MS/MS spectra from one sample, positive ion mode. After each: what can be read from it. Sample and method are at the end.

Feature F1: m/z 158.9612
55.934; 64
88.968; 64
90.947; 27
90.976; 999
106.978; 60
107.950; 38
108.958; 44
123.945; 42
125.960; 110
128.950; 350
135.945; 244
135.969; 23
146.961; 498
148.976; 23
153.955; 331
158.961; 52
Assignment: Likely inorganic or metal-containing ion. (p = 0.80). RT = 0.6 min

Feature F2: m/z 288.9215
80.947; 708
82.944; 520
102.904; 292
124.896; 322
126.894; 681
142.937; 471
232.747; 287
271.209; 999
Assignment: Likely inorganic or metal-containing ion. (p = 0.65). RT = 0.6 min

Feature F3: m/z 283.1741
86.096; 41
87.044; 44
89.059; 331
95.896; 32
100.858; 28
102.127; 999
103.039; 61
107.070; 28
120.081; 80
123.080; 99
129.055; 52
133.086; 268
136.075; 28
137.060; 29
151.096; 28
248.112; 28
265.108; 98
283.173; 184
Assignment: Low-mass fragments fit 102.127 C6H16N+, 89.059 C4H9O2+. Possible markers: 89.059 (polyethylene glycol unit). RT = 0.6 min

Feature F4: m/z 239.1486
89.059; 999 (C4H9O2+ (loss of C6H14O4))
107.070; 110 (C4H11O3+ (loss of C6H12O3))
123.079; 39
130.085; 32
133.085; 669
135.970; 32
151.097; 83 (C6H15O4+ (loss of C4H8O2))
165.091; 21
177.112; 55 (C8H17O4+ (loss of C2H6O2))
195.123; 29
221.115; 24
Assignment: [M+H]+ of C10H22O6; probably pentaethylene glycol, OCCOCCOCCOCCOCCO or a near isomer. Class: Organooxygen compounds. (p = 0.81). RT = 0.7 min.
Candidates for C10H22O6 [M+H]+, with the chance of each: pentaethylene glycol, OCCOCCOCCOCCOCCO: 0.44; something else: 0.56

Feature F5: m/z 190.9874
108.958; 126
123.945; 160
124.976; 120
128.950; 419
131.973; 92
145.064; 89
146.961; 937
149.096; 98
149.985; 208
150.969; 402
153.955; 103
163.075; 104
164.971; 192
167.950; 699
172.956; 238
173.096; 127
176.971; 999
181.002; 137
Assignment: Likely inorganic or metal-containing ion. (p = 0.65). RT = 0.8 min

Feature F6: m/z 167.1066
79.053; 31 (C6H7+ (loss of C4H8O2))
95.048; 67 (C6H7O+ (loss of C4H8O))
107.048; 31 (C7H7O+ (loss of C3H8O))
107.085; 123 (C8H11+ (loss of C2H4O2))
109.064; 67 (C7H9O+ (loss of C3H6O))
121.064; 100 (C8H9O+ (loss of C2H6O))
121.100; 73 (C9H13+ (loss of CH2O2))
123.079; 65 (C8H11O+ (loss of C2H4O))
125.059; 115 (C7H9O2+ (loss of C3H6))
125.071; 46
125.095; 87 (C8H13O+ (loss of C2H2O))
139.039; 43
139.074; 118 (C8H11O2+ (loss of C2H4))
144.000; 87
149.059; 129
149.095; 229 (C10H13O+ (loss of H2O))
149.131; 39
167.106; 999 (C10H15O2+ precursor)
Assignment: Ion C10H15O2+, likely [M+H]+ of C10H14O2; structure open. (p = 0.79). RT = 0.9 min

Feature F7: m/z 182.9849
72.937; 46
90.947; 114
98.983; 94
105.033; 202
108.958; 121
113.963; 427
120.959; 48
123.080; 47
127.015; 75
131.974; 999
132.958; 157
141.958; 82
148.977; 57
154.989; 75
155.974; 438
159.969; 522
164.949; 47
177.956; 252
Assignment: Likely inorganic or metal-containing ion. (p = 0.80). RT = 0.9 min

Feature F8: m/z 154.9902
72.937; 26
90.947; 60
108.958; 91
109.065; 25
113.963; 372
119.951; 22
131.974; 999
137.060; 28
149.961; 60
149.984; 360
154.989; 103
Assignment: Likely inorganic or metal-containing ion. (p = 0.80). RT = 1.3 min

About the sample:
Mass spectrometer: LTQ Orbitrap Elite
Study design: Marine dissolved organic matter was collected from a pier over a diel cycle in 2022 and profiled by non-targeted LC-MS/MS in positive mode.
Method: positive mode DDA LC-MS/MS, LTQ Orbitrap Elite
Run type: blank
Project: Scripps Diel Pier Study 2022 DOM Positive Mode
